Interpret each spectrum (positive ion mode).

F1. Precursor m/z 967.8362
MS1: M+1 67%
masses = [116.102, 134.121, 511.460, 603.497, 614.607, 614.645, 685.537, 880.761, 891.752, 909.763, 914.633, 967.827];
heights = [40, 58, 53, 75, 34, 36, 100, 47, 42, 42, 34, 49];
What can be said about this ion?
Ion formula probably C61H111N2O6+. Another ion of the same compound would help confirm this. Confidence 0.89. It comes off at 9.1 min. Collision energy 20.
Peak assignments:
  511.460: C34H59N2O+
  603.497: C38H67O5+
  614.607: C38H80NO4+
  685.537: C43H73O6+
  909.763: C57H101N2O6+ (C4H10 lost)

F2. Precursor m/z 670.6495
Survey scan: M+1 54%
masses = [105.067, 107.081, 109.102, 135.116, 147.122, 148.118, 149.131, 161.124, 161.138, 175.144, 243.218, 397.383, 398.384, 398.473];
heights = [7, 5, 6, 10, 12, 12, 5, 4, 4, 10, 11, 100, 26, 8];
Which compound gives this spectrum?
Likely SE 29:1/16:0, CCCCCCCCCCCCCCCC(=O)OC1CCC2(C)C(=CCC3C2CCC2(C)C(C(C)CCC(CC)C(C)C)CCC32)C1 or a close isomer (C45H80O2, [M+NH4]+). Class: Steroids and steroid derivatives. Confidence 0.74. It comes off at 10.1 min. Collision energy 20.
Structure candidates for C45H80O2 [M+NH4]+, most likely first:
  SE 29:1/16:0, CCCCCCCCCCCCCCCC(=O)OC1CCC2(C)C(=CCC3C2CCC2(C)C(C(C)CCC(CC)C(C)C)CCC32)C1 0.20
  CCCCCCCCCCCCCCCC(=O)OC1CCC2(C)C(CC=C3C2CCC2(C)C3CCC2C(C)CCC(CC)C(C)C)C1 0.03
  CCCCCCCCCCCCCCCC(=O)OC1CCC2(C)C(CCC3C4CCC(C(C)CCC(CC)C(C)C)C4(C)C=CC32)C1 0.03
  other 0.74
Peak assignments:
  109.102: C8H13+
  135.116: C10H15+
  397.383: C29H49+

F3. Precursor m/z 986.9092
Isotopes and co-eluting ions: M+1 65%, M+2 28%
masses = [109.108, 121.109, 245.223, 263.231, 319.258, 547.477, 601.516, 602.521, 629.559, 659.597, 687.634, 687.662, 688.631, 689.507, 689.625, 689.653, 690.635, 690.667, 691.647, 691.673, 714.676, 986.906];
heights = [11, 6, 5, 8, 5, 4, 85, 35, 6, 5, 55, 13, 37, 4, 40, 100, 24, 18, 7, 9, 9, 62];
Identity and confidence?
Ion formula C63H120NO6+; adduct and structure open. Class: Glycerolipids. Confidence 0.98. It comes off at 10.9 min. Collision energy 20.
Peak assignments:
  601.516: C39H69O4+
  659.597: C43H79O4+
  687.634: C45H83O4+
  687.662: C46H87O3+
  690.635: C44H84NO4+
  714.676: C47H88NO3+
  986.906: C63H120NO6+ precursor

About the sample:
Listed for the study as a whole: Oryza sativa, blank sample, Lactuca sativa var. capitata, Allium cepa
Acquired on: Waters Xevo G2 Q-Tof
This injection: organism: Hordeum vulgare; tissue: seed; cultivar: Rokujo oomugi
Data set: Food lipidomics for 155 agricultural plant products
